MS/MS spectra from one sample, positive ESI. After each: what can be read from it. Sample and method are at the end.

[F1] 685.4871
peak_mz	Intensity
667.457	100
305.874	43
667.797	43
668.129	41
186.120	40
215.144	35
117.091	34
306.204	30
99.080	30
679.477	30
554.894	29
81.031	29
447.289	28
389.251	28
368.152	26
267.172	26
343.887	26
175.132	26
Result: By mass alone: 117.091 C6H13O2+. RT 608 s.

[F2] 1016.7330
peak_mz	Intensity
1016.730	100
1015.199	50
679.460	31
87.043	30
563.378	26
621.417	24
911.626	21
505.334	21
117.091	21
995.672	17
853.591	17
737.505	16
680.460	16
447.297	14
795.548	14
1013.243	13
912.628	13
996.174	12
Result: By mass alone: 117.091 C6H13O2+, 87.043 C4H7O2+. RT 614 s.

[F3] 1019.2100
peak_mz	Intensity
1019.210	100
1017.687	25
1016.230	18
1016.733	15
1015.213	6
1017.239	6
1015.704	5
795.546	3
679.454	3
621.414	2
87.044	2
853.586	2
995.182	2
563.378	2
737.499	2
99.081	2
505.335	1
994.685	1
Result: By mass alone: 99.081 C6H11O+, 87.044 C4H7O2+. RT 614 s.

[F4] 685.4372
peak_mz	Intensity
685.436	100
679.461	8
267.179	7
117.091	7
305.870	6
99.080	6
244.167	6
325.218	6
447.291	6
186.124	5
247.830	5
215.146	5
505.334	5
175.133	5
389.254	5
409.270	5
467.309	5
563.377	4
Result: Tentative composition C42H63NaO4P+. This ion alone may not settle the call. RT 615 s.

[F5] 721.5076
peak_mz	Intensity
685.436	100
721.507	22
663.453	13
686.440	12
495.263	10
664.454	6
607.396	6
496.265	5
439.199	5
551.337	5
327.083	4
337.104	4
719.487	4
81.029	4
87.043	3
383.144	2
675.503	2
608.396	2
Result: Tentative composition C44H70N2O4P+. This ion alone may not settle the call. Much of the strong signal is not assigned to this ion. RT 615 s.

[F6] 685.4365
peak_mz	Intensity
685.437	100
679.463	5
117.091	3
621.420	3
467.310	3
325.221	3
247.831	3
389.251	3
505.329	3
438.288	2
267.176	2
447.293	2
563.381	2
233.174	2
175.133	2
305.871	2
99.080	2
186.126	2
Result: Tentative composition C42H63NaO4P+. This ion alone may not settle the call. RT 616 s.

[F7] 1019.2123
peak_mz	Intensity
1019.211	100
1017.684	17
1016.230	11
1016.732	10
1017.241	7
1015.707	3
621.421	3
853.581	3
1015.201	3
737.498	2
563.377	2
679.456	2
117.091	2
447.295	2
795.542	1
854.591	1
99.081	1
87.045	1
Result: By mass alone: 99.081 C6H11O+, 87.045 C4H7O2+. RT 616 s.

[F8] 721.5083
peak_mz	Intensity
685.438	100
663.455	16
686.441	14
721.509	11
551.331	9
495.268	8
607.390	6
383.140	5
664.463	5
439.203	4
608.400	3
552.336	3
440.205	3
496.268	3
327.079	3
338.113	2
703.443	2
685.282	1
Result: Tentative composition C44H70N2O4P+. This ion alone may not settle the call. Much of the strong signal is not assigned to this ion. RT 616 s.

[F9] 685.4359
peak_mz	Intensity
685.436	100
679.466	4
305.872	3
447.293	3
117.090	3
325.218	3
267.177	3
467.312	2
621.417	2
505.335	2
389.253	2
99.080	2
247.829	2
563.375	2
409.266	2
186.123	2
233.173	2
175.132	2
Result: Tentative composition C42H63NaO4P+. This ion alone may not settle the call. RT 617 s.

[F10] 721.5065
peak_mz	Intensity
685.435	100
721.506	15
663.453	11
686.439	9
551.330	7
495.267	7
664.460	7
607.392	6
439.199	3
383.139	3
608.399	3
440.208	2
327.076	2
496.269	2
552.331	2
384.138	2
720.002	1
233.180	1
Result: Tentative composition C44H70N2O4P+. This ion alone may not settle the call. Much of the strong signal is not assigned to this ion. RT 617 s.

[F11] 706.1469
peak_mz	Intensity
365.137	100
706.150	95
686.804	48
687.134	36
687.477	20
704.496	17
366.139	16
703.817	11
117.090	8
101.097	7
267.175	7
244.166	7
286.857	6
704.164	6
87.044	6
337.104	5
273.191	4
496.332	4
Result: By mass alone: 101.097 C6H13O+, 87.044 C4H7O2+. RT 623 s.

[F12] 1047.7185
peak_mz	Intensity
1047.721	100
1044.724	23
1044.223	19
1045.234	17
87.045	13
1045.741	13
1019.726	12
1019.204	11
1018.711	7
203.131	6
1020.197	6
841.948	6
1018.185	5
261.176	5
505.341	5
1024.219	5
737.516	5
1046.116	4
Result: Neutral losses: CO to 1019.726. By mass alone: 87.045 C4H7O2+. RT 624 s.

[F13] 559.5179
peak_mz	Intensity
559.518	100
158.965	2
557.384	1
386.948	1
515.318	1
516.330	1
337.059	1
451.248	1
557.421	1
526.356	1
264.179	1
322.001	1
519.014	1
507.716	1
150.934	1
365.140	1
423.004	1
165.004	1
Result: Ion formula C34H68N2NaO2+; adduct and structure open. This ion alone may not settle the call. RT 625 s.

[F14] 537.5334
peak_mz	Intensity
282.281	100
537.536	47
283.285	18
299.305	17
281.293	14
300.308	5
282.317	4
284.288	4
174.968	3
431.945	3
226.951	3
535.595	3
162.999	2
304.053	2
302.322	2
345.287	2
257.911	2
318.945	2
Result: Tentative composition C34H69N2O2+. A better scan would help confirm this. RT 625 s.

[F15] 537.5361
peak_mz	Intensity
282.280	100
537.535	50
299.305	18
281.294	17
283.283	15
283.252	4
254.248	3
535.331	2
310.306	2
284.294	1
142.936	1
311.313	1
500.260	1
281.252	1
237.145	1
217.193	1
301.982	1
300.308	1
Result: Tentatively N-[2-(hexadecanoylamino)ethyl]hexadecanamide, CCCCCCCCCCCCCCCC(=O)NCCNC(=O)CCCCCCCCCCCCCCC or a related isomer (C34H68N2O2, [M+H]+). Class: Fatty Acyls. RT 626 s.
Possible structures for C34H68N2O2 [M+H]+ (probability): N-[2-(hexadecanoylamino)ethyl]hexadecanamide, CCCCCCCCCCCCCCCC(=O)NCCNC(=O)CCCCCCCCCCCCCCC (0.67); not listed (0.33)
Peaks: 537.535 C34H69N2O2+ precursor; 299.305 C18H39N2O+; 282.280 C18H36NO+; 281.294 C18H37N2+

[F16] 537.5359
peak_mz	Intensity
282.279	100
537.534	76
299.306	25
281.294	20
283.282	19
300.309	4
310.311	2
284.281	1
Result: Tentatively N-[2-(hexadecanoylamino)ethyl]hexadecanamide, CCCCCCCCCCCCCCCC(=O)NCCNC(=O)CCCCCCCCCCCCCCC or a related isomer (C34H68N2O2, [M+H]+). RT 627 s.
Possible structures for C34H68N2O2 [M+H]+ (probability): N-[2-(hexadecanoylamino)ethyl]hexadecanamide, CCCCCCCCCCCCCCCC(=O)NCCNC(=O)CCCCCCCCCCCCCCC (0.68); not listed (0.32)
Peaks: 537.534 C34H69N2O2+ precursor; 299.306 C18H39N2O+; 282.279 C18H36NO+; 281.294 C18H37N2+

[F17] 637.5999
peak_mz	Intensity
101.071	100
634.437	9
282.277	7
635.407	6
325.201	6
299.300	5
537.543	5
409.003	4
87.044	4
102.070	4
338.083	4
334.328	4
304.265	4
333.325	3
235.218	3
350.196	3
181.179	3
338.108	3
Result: Likely inorganic or metal-containing ion. A better scan would help confirm this. RT 628 s.

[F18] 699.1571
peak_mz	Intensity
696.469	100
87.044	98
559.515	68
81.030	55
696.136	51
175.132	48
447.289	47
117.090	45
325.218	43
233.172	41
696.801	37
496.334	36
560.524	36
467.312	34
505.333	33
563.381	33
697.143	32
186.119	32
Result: By mass alone: 87.044 C4H7O2+. RT 629 s.

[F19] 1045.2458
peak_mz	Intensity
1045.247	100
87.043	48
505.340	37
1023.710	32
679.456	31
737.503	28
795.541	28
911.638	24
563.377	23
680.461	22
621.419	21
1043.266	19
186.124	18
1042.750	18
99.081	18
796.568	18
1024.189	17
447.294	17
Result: By mass alone: 99.081 C6H11O+, 87.043 C4H7O2+. RT 630 s.

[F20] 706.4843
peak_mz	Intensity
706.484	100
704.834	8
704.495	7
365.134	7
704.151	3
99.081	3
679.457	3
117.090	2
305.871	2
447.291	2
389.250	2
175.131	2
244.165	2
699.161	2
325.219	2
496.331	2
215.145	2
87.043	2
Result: By mass alone: 99.081 C6H11O+, 87.043 C4H7O2+. RT 631 s.

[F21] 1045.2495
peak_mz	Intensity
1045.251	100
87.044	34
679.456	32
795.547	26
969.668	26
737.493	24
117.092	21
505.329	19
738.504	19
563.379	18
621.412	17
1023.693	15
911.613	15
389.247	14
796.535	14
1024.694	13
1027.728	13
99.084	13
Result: By mass alone: 87.044 C4H7O2+. RT 632 s.

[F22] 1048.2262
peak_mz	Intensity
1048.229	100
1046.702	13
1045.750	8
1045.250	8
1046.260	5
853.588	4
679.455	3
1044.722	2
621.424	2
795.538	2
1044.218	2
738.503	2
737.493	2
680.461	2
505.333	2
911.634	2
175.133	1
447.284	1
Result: No confident match or formula. RT 633 s.

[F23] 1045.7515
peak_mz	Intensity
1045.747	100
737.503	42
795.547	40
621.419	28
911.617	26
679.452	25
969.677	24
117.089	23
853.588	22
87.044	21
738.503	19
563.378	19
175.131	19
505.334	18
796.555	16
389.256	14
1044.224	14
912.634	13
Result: By mass alone: 87.044 C4H7O2+. RT 633 s.

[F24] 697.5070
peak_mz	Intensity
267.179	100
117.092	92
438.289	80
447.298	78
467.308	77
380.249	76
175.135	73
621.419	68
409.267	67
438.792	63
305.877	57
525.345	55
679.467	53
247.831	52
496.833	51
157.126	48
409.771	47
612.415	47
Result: Not annotated. RT 634 s.

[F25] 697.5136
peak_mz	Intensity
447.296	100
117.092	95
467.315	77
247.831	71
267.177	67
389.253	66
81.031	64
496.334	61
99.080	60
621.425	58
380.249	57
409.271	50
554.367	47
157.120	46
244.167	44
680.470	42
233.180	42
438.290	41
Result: By mass alone: 117.092 C6H13O2+. RT 635 s.

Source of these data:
Species: Homo sapiens
Instrument: maXis
Material: feces
Dataset: Danone fermentation study
MassIVE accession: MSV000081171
